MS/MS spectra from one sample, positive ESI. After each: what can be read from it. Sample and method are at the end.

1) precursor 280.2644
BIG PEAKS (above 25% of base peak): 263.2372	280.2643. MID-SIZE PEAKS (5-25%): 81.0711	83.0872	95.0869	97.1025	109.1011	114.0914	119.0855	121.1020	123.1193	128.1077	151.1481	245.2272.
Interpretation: Tentative composition C18H34NO+. RT = 577 s.
Annotated peaks: 81.0711 C6H9+; 95.0869 C7H11+; 97.1025 C7H13+; 109.1011 C8H13+; 114.0914 C6H12NO+; 119.0855 C9H11+; 121.1020 C9H13+; 128.1077 C7H14NO+; 151.1481 C11H19+; 245.2272 C18H29+; 280.2643 precursor

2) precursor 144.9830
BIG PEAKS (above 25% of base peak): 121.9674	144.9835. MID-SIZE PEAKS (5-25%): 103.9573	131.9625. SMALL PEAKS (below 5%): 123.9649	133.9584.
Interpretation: Likely inorganic or metal-containing ion. RT = 577 s

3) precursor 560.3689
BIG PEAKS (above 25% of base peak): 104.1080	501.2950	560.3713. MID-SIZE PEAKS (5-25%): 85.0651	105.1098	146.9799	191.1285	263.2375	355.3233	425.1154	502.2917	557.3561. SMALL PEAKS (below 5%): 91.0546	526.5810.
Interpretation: The ion is C27H56NNaO7P+. Likely class: Glycerophospholipids. RT = 577 s.
Annotated peaks: 85.0651 C5H9O+; 91.0546 C7H7+; 104.1080 C5H14NO+; 191.1285 C9H19O4+; 263.2375 C18H31O+; 355.3233 C22H43O3+; 502.2917 C23H46NNaO7P+; 560.3713 precursor

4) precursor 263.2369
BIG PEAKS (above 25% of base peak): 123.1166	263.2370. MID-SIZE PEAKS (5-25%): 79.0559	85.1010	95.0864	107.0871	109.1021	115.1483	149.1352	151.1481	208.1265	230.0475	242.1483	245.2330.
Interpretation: The ion is C18H31O+. RT = 577 s

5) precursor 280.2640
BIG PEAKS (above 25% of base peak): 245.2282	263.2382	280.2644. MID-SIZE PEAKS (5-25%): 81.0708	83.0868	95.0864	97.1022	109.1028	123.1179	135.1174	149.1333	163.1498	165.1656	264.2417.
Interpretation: Probably FA 18:2 amide, C18H33NO, as [M+H]+. RT = 578 s.
Annotated peaks: 81.0708 C6H9+; 83.0868 C6H11+; 95.0864 C7H11+; 97.1022 C7H13+; 109.1028 C8H13+; 123.1179 C9H15+; 135.1174 C10H15+; 149.1333 C11H17+; 163.1498 C12H19+; 165.1656 C12H21+; 245.2282 C18H29+; 263.2382 C18H31O+; 280.2644 precursor

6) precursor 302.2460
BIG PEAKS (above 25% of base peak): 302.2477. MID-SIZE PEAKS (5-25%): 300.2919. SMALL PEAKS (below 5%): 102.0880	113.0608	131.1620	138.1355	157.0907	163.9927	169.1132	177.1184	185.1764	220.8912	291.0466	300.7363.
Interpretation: Tentative composition C18H33NNaO+. Another ion of the same compound would help confirm this. RT = 578 s

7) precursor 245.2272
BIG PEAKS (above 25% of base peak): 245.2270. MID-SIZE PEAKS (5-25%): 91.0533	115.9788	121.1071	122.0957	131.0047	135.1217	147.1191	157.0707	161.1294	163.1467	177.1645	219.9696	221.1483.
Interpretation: Mass differences fit C5H8 to 177.1645. RT = 578 s

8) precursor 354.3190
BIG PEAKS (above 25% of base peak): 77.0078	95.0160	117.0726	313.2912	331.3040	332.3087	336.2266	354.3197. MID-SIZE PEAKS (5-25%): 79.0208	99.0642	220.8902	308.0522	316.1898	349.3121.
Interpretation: No confident match or formula. RT = 578 s

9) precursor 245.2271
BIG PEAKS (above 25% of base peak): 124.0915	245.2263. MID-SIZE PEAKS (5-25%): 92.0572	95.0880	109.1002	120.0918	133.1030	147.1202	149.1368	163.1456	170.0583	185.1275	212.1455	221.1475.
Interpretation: Tentative composition C18H29+. This scan alone may not settle the call. RT = 579 s

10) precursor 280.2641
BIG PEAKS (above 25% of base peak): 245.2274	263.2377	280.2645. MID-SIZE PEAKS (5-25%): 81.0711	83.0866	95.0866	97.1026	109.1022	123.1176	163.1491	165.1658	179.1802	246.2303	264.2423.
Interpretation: Tentatively the lipid FA 18:2 amide (C18H33NO, [M+H]+). RT = 580 s.
Annotated peaks: 81.0711 C6H9+; 83.0866 C6H11+; 95.0866 C7H11+; 97.1026 C7H13+; 109.1022 C8H13+; 123.1176 C9H15+; 163.1491 C12H19+; 179.1802 C13H23+; 245.2274 C18H29+; 263.2377 C18H31O+; 280.2645 precursor

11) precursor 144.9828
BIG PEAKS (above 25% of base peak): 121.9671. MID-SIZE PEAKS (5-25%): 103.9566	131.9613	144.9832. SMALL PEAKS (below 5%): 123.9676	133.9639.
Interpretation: Tentative composition C5H2N2NaS+. The call may need more than this one scan. Some main peaks are unassigned, so the spectrum may be mixed. RT = 581 s

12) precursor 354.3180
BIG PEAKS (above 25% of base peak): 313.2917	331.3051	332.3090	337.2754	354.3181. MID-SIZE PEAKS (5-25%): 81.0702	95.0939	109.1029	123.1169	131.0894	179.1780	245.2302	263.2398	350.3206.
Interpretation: Low-mass fragments fit 123.1169 C9H15+, 81.0702 C6H9+. RT = 581 s

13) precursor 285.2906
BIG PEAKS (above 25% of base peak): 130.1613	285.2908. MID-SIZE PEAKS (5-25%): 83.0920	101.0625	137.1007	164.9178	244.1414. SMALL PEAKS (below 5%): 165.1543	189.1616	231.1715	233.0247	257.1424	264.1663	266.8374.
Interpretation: The ion is C17H37N2O+. This scan alone may not settle the call. RT = 582 s

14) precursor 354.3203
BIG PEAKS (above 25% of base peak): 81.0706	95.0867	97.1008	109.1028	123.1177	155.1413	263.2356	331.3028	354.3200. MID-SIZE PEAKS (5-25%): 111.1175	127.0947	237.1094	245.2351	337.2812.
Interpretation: Low-mass fragments fit 123.1177 C9H15+, 111.1175 C8H15+, 95.0867 C7H11+, 81.0706 C6H9+. RT = 582 s

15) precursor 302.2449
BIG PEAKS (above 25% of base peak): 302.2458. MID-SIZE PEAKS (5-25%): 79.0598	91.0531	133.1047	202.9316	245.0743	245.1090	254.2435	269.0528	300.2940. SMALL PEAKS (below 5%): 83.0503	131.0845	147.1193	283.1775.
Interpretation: Tentative composition C18H33NNaO+. Another ion of the same compound would help confirm this. RT = 583 s

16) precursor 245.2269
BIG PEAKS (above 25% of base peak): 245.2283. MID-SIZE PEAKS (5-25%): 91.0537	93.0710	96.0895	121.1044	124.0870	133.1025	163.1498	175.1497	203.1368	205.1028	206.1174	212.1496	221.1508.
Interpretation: Tentative composition C18H29+. Another ion of the same compound would help confirm this. RT = 583 s

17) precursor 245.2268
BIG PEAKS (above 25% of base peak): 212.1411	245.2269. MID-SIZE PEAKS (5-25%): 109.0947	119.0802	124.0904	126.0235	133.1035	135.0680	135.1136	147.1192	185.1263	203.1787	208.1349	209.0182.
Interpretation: Tentative composition C18H29+. This scan alone may not settle the call. RT = 584 s

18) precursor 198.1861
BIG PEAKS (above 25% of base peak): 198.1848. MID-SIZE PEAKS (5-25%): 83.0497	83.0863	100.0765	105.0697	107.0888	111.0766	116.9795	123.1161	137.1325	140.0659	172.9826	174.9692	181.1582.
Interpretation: Low-mass fragments fit 100.0765 C5H10NO+, 83.0863 C6H11+, 83.0497 C5H7O+. RT = 585 s

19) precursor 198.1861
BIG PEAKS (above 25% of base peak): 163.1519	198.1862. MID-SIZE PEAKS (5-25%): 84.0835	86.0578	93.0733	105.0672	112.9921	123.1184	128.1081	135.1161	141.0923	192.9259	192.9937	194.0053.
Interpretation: Tentative composition C12H24NO+. Possibly formed in the source. RT = 586 s

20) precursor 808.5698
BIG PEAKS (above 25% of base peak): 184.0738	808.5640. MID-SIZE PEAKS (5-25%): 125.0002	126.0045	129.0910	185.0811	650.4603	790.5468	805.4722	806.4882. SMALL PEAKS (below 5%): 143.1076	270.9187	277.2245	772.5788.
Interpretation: C42H83NO11P+; most likely C42H82NO11P as [M+H]+. No structure assigned. Likely class: Glycerophospholipids. RT = 586 s.
Candidates, with the chance of each: 0.43 CCCCCCCCCCCCCCCC(=O)OCC(COP(=O)([O-])OCC[N+](C)(C)C)OC(=O)CCCCCCCC1OOC(CCCCCCCC)O1 as [M+H]+; 0.05 CCCCCCCCCCCCCCCC(=O)OCC(COP(=O)(O)OCC[N+](C)(C)C)OC(=O)CCCCCCCC1OOOC1CCCCCCCC as [M]+; 0.52 none of these
Annotated peaks: 125.0002 C2H6O4P+; 126.0045 CH4NO6+; 129.0910 C7H13O2+; 143.1076 C8H15O2+; 184.0738 C5H15NO4P+; 185.0811 C9H13O4+

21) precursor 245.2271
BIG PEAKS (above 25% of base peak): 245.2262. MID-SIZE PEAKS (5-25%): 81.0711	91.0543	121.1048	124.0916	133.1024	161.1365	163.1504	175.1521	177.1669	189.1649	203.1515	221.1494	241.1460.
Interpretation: Mass differences fit C4H8 to 189.1649. Low-mass fragments fit 133.1024 C10H13+, 91.0543 C7H7+. Often a marker: 91.0543 (benzyl or tropylium); isomers are possible. RT = 586 s

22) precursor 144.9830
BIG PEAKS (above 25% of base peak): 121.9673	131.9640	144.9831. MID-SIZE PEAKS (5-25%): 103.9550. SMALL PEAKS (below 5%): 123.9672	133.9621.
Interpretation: Likely inorganic or metal-containing ion. RT = 587 s

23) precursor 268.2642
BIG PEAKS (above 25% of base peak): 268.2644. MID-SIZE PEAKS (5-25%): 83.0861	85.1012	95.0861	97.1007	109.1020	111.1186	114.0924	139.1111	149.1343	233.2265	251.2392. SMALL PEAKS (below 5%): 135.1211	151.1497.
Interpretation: Tentative composition C17H34NO+. This scan alone may not settle the call. RT = 587 s

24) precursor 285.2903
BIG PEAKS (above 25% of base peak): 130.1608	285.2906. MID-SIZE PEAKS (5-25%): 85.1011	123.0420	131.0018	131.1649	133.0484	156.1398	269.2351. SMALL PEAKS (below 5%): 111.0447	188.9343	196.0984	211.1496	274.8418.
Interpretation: The ion is C17H37N2O+. This scan alone may not settle the call. RT = 588 s

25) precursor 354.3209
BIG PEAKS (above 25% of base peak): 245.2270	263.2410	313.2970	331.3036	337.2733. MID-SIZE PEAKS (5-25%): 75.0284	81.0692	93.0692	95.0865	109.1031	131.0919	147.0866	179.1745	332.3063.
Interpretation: Low-mass fragments fit 95.0865 C7H11+. RT = 588 s

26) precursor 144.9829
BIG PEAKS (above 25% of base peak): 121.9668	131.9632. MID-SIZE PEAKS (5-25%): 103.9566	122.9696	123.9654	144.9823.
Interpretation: Tentative composition C5H2N2NaS+. The call may need more than this one scan. Some main peaks are unassigned, so the spectrum may be mixed. RT = 589 s

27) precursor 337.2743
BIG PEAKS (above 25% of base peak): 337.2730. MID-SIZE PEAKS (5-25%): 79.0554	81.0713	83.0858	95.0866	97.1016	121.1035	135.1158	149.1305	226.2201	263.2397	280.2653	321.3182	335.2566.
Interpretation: Low-mass fragments fit 97.1016 C7H13+, 95.0866 C7H11+, 83.0858 C6H11+. RT = 589 s

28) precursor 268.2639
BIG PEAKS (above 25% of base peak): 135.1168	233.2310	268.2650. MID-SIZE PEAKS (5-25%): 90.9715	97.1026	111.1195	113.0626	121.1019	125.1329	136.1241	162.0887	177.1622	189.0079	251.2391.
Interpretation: Tentative composition C17H34NO+. RT = 590 s

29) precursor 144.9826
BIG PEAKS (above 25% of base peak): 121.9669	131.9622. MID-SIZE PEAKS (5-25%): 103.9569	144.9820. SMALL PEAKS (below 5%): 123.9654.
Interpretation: Likely inorganic or metal-containing ion. This scan alone may not settle the call. RT = 591 s

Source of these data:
Source: Mus musculus
Mass spectrometer: maXis 4G
Preparation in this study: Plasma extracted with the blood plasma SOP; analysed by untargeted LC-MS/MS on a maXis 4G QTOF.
Run details: group: germ-free mouse
Title: Nobel twin study blood plasma
